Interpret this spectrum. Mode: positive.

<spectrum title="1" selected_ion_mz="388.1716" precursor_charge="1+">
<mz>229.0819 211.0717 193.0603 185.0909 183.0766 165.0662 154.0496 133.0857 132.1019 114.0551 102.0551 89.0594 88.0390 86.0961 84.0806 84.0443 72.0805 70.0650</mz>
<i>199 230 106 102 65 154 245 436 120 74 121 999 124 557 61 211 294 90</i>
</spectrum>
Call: Losses from the precursor: C8H13NO5 to 185.0909. Formula candidates: C16H26N3O8+ (91% of fragment height). Under C16H26N3O8+: assigned ions: 229.0819 C9H13N2O5+, 211.0717 C9H11N2O4+, 193.0603 C9H9N2O3+, 185.0909 C8H13N2O3+, 183.0766 C8H11N2O3+, 165.0662 C8H9N2O2+, 154.0496 C7H8NO3+, 133.0857 C6H13O3+, 132.1019 C6H14NO2+, 114.0551 C5H8NO2+, 102.0551 C4H8NO2+, 89.0594 C4H9O2+, 88.0390 C3H6NO2+, 86.0961 C5H12N+, 84.0806 C5H10N+, 84.0443 C4H6NO+, 72.0805 C4H10N+, 70.0650 C4H8N+. It comes off at 3.2 min.

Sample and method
Source: Amycolatopsis japonicum
MS platform: Orbitrap ID-X
Preparation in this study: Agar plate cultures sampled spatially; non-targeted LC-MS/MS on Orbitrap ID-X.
Setting: agar plate
Project: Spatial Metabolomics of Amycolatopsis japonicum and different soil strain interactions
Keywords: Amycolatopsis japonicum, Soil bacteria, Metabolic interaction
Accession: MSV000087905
